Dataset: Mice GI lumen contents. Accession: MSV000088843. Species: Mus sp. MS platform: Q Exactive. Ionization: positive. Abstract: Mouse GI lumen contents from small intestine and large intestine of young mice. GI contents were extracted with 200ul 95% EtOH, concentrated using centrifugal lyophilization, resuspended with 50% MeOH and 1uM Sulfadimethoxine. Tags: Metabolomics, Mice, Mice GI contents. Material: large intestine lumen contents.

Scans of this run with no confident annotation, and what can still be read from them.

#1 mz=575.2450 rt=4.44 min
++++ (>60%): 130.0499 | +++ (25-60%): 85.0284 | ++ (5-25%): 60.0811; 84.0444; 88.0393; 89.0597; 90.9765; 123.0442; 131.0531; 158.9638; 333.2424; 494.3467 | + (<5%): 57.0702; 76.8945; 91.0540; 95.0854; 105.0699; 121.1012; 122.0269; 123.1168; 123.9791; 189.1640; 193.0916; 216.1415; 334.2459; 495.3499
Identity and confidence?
By mass alone: 130.0499 C5H8NO3+, 123.0442 C7H7O2+, 89.0597 C4H9O2+, 88.0393 C3H6NO2+, 85.0284 C4H5O2+, 84.0444 C4H6NO+, 60.0811 C3H10N+. Often a marker: 85.0284 (the acylcarnitine marker); isomers are possible. Formula: undetermined. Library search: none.

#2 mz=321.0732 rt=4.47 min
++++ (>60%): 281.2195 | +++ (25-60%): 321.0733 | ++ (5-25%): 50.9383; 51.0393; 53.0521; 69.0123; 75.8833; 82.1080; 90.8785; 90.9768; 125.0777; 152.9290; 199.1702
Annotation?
Ion formula C17H14NaO5+; adduct and structure open. Another ion of the same compound would help confirm this. Much of the strong signal is not assigned to this ion.

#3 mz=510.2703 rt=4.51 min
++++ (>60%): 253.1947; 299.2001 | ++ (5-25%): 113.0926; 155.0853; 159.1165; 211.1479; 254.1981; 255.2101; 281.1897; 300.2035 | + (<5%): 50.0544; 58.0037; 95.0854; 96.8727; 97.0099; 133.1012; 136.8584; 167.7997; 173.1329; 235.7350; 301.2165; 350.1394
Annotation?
By mass alone: 159.1165 C12H15+, 155.0853 C12H11+. Formula: undetermined. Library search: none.

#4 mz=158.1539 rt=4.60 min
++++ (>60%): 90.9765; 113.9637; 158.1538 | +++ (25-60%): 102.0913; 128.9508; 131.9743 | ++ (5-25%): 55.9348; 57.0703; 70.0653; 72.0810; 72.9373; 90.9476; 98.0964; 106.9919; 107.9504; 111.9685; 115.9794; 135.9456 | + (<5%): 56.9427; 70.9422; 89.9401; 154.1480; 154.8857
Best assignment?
C9H20NO+; most likely C9H19NO as [M+H]+. No structure assigned. Much of the strong signal is not assigned to this ion.

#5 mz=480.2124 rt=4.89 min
++++ (>60%): 287.1385 [C16H19N2O3+]; 299.1385 [C17H19N2O3+] | +++ (25-60%): 152.0705 [C8H10NO2+]; 194.0813 [C10H12NO3+] | ++ (5-25%): 55.9907; 64.0716; 88.0393 [C3H6NO2+]; 90.9765; 91.0324; 92.9219; 99.9501; 127.8605; 130.0498 [C5H8NO3+]; 195.0845; 201.2433; 227.1176 [C14H15N2O+]; 255.0228; 268.7246; 269.1282 [C16H17N2O2+]; 300.1415; 312.9986; 337.0632; 375.0321; 376.3792; 473.2166
Annotation?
C26H30N3O6+; most likely C26H29N3O6 as [M+H]+. No structure assigned. Likely class: Tetrapyrroles and derivatives.
Structure candidates for C26H29N3O6 [M+H]+, most likely first: 22% C=CC1=C(C)C(=Cc2[nH]c(Cc3[nH]c(C=O)c(C)c3CCC(=O)O)c(CCC(=O)O)c2C)NC1=O; 18% C=CC1=C(C)C(=O)NC1=Cc1[nH]c(Cc2[nH]c(C=O)c(C)c2CCC(=O)O)c(CCC(=O)O)c1C; 60% something else

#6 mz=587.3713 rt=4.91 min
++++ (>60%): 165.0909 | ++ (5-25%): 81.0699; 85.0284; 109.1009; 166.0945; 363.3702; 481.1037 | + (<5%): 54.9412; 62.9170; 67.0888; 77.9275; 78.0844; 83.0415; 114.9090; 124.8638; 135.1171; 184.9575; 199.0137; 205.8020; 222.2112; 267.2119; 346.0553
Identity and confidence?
By mass alone: 109.1009 C8H13+, 85.0284 C4H5O2+, 81.0699 C6H9+. Formula: undetermined. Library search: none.

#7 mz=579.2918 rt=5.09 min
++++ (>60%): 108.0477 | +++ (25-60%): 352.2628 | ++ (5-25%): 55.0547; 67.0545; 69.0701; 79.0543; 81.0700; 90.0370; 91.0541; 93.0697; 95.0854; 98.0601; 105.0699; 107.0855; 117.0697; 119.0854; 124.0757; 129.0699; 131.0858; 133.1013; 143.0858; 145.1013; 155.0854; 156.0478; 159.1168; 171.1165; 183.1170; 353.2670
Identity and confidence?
By mass alone: 171.1165 C13H15+, 159.1168 C12H15+, 155.0854 C12H11+, 145.1013 C11H13+, 143.0858 C11H11+, 133.1013 C10H13+, 131.0858 C10H11+, 129.0699 C10H9+, 124.0757 C7H10NO+, 119.0854 C9H11+, 117.0697 C9H9+, 107.0855 C8H11+, 105.0699 C8H9+, 98.0601 C5H8NO+, 95.0854 C7H11+, 93.0697 C7H9+, 91.0541 C7H7+, 81.0700 C6H9+, 79.0543 C6H7+, 69.0701 C5H9+, 67.0545 C5H7+, 55.0547 C4H7+. Often a marker: 91.0541 (benzyl or tropylium); isomers are possible. Formula: undetermined. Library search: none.

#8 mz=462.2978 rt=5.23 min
++++ (>60%): 130.0500 [C5H8NO3+] | ++ (5-25%): 84.0443 [C4H6NO+]; 119.0856 [C9H11+]; 120.0892; 131.0535; 290.2842 [C20H36N+]; 308.2952 [C20H38NO+] | + (<5%): 57.9587; 95.0857; 109.9396; 121.1014; 121.8388; 157.9391; 243.1060; 294.8170; 294.9923; 309.2971; 377.9629
What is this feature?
Best ion formula, uncertain: C23H45NO6P+. Another ion of the same compound would help confirm this.
